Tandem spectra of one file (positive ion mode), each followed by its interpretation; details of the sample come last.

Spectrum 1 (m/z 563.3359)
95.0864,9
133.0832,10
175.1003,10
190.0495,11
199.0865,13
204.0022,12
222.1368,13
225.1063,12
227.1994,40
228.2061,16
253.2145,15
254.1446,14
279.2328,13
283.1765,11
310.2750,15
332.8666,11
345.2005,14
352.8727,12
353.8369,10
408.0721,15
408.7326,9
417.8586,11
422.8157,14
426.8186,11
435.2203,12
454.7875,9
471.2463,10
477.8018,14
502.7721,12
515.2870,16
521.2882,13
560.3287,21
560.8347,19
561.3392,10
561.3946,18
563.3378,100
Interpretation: Losses from the precursor: C3H6 to 521.2882. Fragments with one fitting formula: 95.0864 C7H11+. No formula scored well. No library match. Eluted at 372 s.

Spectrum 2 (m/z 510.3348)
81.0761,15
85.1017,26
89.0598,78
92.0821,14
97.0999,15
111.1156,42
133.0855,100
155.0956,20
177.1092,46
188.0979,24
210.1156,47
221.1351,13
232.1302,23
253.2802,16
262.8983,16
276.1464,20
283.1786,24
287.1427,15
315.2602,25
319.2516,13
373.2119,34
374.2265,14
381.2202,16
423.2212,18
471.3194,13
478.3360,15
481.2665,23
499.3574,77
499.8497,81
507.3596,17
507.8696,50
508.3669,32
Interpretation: Fragments with one fitting formula: 111.1156 C8H15+, 97.0999 C7H13+, 89.0598 C4H9O2+, 85.1017 C6H13+. No formula scored well. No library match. Eluted at 499 s.

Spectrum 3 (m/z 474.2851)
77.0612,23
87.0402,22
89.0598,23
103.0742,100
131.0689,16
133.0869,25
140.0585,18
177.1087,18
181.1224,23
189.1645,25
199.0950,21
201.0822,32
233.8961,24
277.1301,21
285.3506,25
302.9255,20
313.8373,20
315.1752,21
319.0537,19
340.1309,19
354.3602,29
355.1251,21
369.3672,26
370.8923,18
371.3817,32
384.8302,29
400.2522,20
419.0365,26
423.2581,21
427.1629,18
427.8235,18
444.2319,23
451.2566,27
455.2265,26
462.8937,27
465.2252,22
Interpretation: Fragments with one fitting formula: 89.0598 C4H9O2+, 77.0612 C3H9O2+. No formula scored well. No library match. Eluted at 274 s.

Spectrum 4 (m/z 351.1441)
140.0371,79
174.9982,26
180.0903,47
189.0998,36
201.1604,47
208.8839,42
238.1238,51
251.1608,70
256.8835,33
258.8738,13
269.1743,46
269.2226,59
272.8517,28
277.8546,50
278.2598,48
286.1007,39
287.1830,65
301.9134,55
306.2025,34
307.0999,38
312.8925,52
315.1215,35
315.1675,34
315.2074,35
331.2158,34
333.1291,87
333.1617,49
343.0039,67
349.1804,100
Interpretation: Losses from the precursor: HCl to 315.1675, 2 H2O to 315.1215. No formula scored well. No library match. Eluted at 336 s.

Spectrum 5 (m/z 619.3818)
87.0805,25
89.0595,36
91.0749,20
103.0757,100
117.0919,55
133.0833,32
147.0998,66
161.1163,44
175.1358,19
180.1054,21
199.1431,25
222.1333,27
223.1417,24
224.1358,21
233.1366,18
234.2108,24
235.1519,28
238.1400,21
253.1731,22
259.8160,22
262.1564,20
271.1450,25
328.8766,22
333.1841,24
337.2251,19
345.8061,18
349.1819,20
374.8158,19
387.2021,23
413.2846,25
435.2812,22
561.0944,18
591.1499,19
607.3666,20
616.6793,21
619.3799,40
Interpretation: Fragments with one fitting formula: 91.0749 C4H11O2+, 89.0595 C4H9O2+. No formula scored well. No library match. Eluted at 315 s.

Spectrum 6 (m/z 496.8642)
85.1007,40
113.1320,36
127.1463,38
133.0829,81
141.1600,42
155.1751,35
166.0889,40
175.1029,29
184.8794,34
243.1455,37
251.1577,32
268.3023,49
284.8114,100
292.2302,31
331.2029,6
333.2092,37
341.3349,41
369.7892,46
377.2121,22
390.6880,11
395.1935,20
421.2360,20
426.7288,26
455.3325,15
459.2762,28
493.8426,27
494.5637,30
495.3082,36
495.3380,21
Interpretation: Fragments with one fitting formula: 127.1463 C9H19+, 113.1320 C8H17+, 85.1007 C6H13+. No formula scored well. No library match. Eluted at 499 s.

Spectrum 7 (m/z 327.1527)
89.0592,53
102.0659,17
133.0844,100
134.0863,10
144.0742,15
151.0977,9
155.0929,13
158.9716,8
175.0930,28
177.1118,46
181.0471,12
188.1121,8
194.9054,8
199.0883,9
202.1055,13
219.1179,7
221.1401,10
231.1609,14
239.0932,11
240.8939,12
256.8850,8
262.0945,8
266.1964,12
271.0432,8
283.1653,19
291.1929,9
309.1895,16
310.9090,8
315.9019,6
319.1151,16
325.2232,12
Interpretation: Losses from the precursor: CO2 to 283.1653. Fragments with one fitting formula: 89.0592 C4H9O2+. No formula scored well. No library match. Eluted at 180 s.

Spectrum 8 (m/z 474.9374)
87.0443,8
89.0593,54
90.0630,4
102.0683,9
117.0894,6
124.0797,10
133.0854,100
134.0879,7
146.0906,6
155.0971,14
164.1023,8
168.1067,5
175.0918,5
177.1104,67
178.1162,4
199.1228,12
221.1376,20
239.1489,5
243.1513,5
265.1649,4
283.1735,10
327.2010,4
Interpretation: Fragments with one fitting formula: 89.0593 C4H9O2+, 87.0443 C4H7O2+. No formula scored well. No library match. Eluted at 225 s.

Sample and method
Organism: Homo sapiens
MS platform: maXis
Study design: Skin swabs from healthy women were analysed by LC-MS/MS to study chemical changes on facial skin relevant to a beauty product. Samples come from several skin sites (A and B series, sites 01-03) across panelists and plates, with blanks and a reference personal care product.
Method: C18 reverse phase, ESI positive, maXis
Material: facial skin swab
Extract: ethanol-water 1:1
Clinical group: healthy
Data set: Shiseido skin samples
Repository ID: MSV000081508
